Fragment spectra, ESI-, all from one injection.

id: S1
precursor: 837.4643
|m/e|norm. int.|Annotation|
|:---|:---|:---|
|59.0138|164|C2H3O2-|
|61.9883|96||
|71.0138|185|C3H3O2-|
|73.0294|49|C3H5O2-|
|85.0296|78|C4H5O2-|
|89.0244|90|C3H5O3-|
|97.0295|118|C5H5O2-|
|99.0088|186|C4H3O3-|
|101.0244|106|C4H5O3-|
|109.0660|39||
|113.0246|93|C5H5O3-|
|125.0973|57|C8H13O-|
|163.1127|124|C11H15O-|
|181.1234|248|C11H17O2-|
|207.1025|643|C12H15O3-|
|208.1055|46||
|225.1131|999|C12H17O4-|
|226.1163|65||
|243.1236|142|C12H19O5-|
|611.3436|180|C32H51O11-|
|629.3538|147||
|837.4641|610|C44H69O15- precursor|
Assignment: C44H69O15-; most likely C44H70O15 as [M-H]-. No structure assigned. Collision energy 27.5.

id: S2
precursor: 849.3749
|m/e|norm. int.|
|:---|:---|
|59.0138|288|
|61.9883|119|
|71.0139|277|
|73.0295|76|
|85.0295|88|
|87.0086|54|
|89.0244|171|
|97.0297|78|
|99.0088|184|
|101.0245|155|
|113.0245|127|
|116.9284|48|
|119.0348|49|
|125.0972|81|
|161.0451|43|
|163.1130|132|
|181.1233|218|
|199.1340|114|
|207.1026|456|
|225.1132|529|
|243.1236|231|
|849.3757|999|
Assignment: Small ions: 163.1130 C11H15O-, 125.0972 C8H13O-, 113.0245 C5H5O3-, 101.0245 C4H5O3-, 99.0088 C4H3O3-, 97.0297 C5H5O2-, 89.0244 C3H5O3-, 87.0086 C3H3O3-, 85.0295 C4H5O2-, 73.0295 C3H5O2-, 71.0139 C3H3O2-, 59.0138 C2H3O2-. Formula: undetermined. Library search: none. Collision energy 27.5.

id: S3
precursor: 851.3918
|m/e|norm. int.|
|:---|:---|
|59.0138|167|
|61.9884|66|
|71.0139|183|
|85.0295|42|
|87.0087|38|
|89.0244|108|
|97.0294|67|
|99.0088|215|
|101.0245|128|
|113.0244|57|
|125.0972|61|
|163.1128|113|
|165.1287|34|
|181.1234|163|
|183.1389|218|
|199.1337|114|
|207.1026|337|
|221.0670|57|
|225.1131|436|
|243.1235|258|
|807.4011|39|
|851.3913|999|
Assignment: Small ions: 165.1287 C11H17O-, 125.0972 C8H13O-, 113.0244 C5H5O3-, 101.0245 C4H5O3-, 99.0088 C4H3O3-, 97.0294 C5H5O2-, 89.0244 C3H5O3-, 87.0087 C3H3O3-, 85.0295 C4H5O2-, 71.0139 C3H3O2-, 59.0138 C2H3O2-. Formula: undetermined. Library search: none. Collision energy 27.5.

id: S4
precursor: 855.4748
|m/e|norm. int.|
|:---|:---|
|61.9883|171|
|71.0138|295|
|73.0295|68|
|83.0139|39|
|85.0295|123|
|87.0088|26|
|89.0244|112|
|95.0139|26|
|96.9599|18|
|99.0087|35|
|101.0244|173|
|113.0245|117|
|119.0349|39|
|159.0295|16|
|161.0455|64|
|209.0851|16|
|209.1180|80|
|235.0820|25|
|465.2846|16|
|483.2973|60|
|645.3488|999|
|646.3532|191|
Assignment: Small ions: 113.0245 C5H5O3-, 101.0244 C4H5O3-, 89.0244 C3H5O3-, 85.0295 C4H5O2-, 73.0295 C3H5O2-, 71.0138 C3H3O2-. Formula: undetermined. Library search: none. Collision energy 27.5.

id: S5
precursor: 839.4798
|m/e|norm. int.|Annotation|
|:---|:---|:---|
|59.0138|218|C2H3O2-|
|61.9882|50||
|71.0138|264|C3H3O2-|
|73.0295|66|C3H5O2-|
|83.0139|46|C4H3O2-|
|85.0296|131|C4H5O2-|
|89.0244|105|C3H5O3-|
|95.0139|22||
|99.0089|22||
|101.0244|151|C4H5O3-|
|111.0816|21||
|113.0244|83|C5H5O3-|
|119.0352|27||
|165.1285|153|C11H17O-|
|183.1389|999|C11H19O2-|
|184.1422|71||
|209.1184|94|C12H17O3-|
|227.1289|110|C12H19O4-|
|611.3482|45||
|629.3568|64|C32H53O12-|
|661.4327|34||
|839.4794|997|C44H71O15- precursor|
Assignment: Ion formula probably C44H71O15-. Collision energy 27.5.

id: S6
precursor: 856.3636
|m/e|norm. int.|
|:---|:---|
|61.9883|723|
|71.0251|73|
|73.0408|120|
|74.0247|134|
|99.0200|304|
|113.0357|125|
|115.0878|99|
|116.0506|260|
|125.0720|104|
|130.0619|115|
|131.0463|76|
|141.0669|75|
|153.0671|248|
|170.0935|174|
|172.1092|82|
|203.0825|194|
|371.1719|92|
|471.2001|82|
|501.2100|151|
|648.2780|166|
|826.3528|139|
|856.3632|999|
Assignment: Small ions: 172.1092 C7H14N3O2-, 170.0935 C7H12N3O2-, 153.0671 C7H9N2O2-, 141.0669 C6H9N2O2-, 125.0720 C6H9N2O-, 116.0506 C8H6N-, 115.0878 C5H11N2O-, 113.0357 C4H5N2O2-, 99.0200 C3H3N2O2-, 74.0247 C2H4NO2-, 73.0408 C2H5N2O-, 71.0251 C2H3N2O-. Formula: undetermined. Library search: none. Collision energy 27.5.

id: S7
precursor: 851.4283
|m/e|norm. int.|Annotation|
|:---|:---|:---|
|59.0138|206|C2H3O2-|
|61.9883|270||
|71.0138|200|C3H3O2-|
|72.9931|114|C2HO3-|
|73.0295|47|C3H5O2-|
|73.9969|12||
|75.0087|999|C2H3O3-|
|83.0138|22||
|85.0296|89|C4H5O2-|
|88.9881|38||
|89.0244|101|C3H5O3-|
|95.0140|16||
|99.0086|19||
|101.0245|115|C4H5O3-|
|113.0244|68|C5H5O3-|
|119.0347|34||
|428.9102|12||
|611.3373|19||
|629.3530|126||
|630.3601|27||
|775.4119|698|C38H63O16- (C2H4O3 lost)|
|776.4130|160||
Assignment: Ion formula probably C40H67O19-. Collision energy 27.5.

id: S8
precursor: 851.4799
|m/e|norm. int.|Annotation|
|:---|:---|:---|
|59.0138|163|C2H3O2-|
|61.9883|112||
|71.0138|204|C3H3O2-|
|73.0294|39|C3H5O2-|
|78.9588|18||
|83.0139|24||
|85.0295|72|C4H5O2-|
|89.0244|39|C3H5O3-|
|101.0246|104|C4H5O3-|
|113.0242|48|C5H5O3-|
|159.1178|25||
|171.1022|20||
|177.1283|134|C12H17O-|
|195.1389|719|C12H19O2-|
|196.1421|53||
|197.1169|19||
|221.1177|25||
|239.1280|75||
|399.1661|27||
|611.3426|31||
|629.3530|35||
|851.4795|999|C45H71O15- precursor|
Assignment: Ion formula probably C45H71O15-. Collision energy 27.5.

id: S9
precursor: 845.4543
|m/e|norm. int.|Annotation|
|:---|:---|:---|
|59.0138|999|C2H3O2-|
|61.9882|47||
|71.0138|689|C3H3O2-|
|72.9932|59|C2HO3-|
|83.0139|29||
|85.0295|141|C4H5O2-|
|87.0088|34||
|89.0245|774|C3H5O3-|
|95.0139|51|C5H3O2-|
|96.9601|55||
|101.0244|348|C4H5O3-|
|113.0245|271|C5H5O3-|
|119.0350|313|C4H7O4-|
|131.0349|29||
|143.0352|84|C6H7O4-|
|161.0455|66|C6H9O5-|
|179.0561|234|C6H11O6-|
|605.3691|159||
|606.3715|32||
|785.4327|402|C40H65O15- (C2H4O2 lost)|
|786.4360|117||
|809.4208|42||
Assignment: C42H69O17-; most likely C40H66O15 as [M+CH3COO]-. No structure assigned. Collision energy 27.5.

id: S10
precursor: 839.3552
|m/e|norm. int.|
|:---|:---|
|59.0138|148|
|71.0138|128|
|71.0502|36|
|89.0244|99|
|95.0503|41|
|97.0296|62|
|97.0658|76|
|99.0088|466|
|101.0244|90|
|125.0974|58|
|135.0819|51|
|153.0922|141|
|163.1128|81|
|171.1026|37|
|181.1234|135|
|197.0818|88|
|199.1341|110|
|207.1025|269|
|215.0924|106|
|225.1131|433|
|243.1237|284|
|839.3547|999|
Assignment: Small ions: 135.0819 C9H11O-, 125.0974 C8H13O-, 101.0244 C4H5O3-, 99.0088 C4H3O3-, 97.0658 C6H9O-, 97.0296 C5H5O2-, 95.0503 C6H7O-, 89.0244 C3H5O3-, 71.0502 C4H7O-, 71.0138 C3H3O2-, 59.0138 C2H3O2-. Formula: undetermined. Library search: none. Collision energy 27.5.

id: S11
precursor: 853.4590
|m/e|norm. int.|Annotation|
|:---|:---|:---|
|69.0346|73|C4H5O-|
|71.0138|186|C3H3O2-|
|71.0502|31||
|73.0295|46|C3H5O2-|
|83.0138|27||
|85.0296|83|C4H5O2-|
|89.0245|57|C3H5O3-|
|95.0139|19||
|97.0297|25||
|99.0088|20||
|101.0244|90|C4H5O3-|
|113.0245|62|C5H5O3-|
|125.0975|33||
|151.1131|30||
|153.1289|24||
|161.0973|47|C11H13O-|
|179.1077|99|C11H15O2-|
|197.1183|863|C11H17O3-|
|198.1213|51||
|241.1081|120|C12H17O5-|
|401.1456|48|C18H25O10-|
|853.4586|999|C44H69O16- precursor|
Assignment: Ion formula probably C44H69O16-. Collision energy 27.5.

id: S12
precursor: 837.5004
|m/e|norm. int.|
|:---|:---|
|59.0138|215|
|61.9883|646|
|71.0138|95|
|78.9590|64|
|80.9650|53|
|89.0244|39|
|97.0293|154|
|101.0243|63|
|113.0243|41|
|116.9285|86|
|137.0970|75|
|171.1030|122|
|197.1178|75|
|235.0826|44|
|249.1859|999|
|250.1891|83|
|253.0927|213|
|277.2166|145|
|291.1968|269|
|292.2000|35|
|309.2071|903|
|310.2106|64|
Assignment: Small ions: 171.1030 C9H15O3-, 101.0243 C4H5O3-, 97.0293 C5H5O2-, 71.0138 C3H3O2-, 59.0138 C2H3O2-. Formula: undetermined. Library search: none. Collision energy 27.5.

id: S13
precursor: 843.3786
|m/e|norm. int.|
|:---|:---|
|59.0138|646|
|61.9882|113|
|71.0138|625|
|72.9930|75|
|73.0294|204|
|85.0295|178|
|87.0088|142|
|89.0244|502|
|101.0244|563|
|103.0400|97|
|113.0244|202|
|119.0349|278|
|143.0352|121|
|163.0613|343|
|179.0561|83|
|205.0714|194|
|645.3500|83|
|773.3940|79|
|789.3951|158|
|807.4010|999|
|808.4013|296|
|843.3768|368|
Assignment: Small ions: 113.0244 C5H5O3-, 103.0400 C4H7O3-, 101.0244 C4H5O3-, 89.0244 C3H5O3-, 87.0088 C3H3O3-, 85.0295 C4H5O2-, 73.0294 C3H5O2-, 72.9930 C2HO3-, 71.0138 C3H3O2-, 59.0138 C2H3O2-. Formula: undetermined. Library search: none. Collision energy 27.5.

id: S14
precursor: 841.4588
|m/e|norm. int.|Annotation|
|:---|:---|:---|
|59.0138|183|C2H3O2-|
|61.9882|135||
|71.0139|276|C3H3O2-|
|73.0294|28||
|83.0139|42|C4H3O2-|
|85.0293|121|C4H5O2-|
|88.9881|29||
|89.0245|101|C3H5O3-|
|96.9601|119||
|101.0245|173|C4H5O3-|
|111.0086|62|C5H3O3-|
|113.0244|84|C5H5O3-|
|125.0972|55|C8H13O-|
|139.1127|34|C9H15O-|
|143.0346|123|C6H7O4-|
|185.1182|768|C10H17O3-|
|229.1442|163||
|309.2052|33||
|611.3423|43||
|629.3527|108||
|663.4142|28||
|841.4586|999|C43H69O16- precursor|
Assignment: Ion formula probably C43H69O16-. Collision energy 27.5.

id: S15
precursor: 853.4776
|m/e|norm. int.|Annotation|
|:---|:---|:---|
|61.9882|100||
|71.0137|86|C3H3O2-|
|73.0294|26||
|78.9860|82|CH3O2S-|
|79.9574|248||
|80.9652|999|HO3S-|
|85.0294|45|C4H5O2-|
|87.0084|22||
|94.9810|220|CH3O3S-|
|101.0243|27||
|106.9804|42|C2H3O3S-|
|122.9755|44|C2H3O4S-|
|125.0248|30||
|134.9756|55|C3H3O4S-|
|148.9913|79|C4H5O4S-|
|152.9863|81|C3H5O5S-|
|164.9860|127|C4H5O5S-|
|206.9961|26||
|225.0070|207||
|283.0483|28||
|701.0046|19||
|853.4772|939|C45H73O13S- precursor|
Assignment: Ion formula probably C45H73O13S-. Collision energy 27.5.

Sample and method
Study organism: Lycium chinense
Mass spectrometer: Q Exactive
Data set: Reference metabolome of Lycium chinense, several tissues, redundant spectra removed
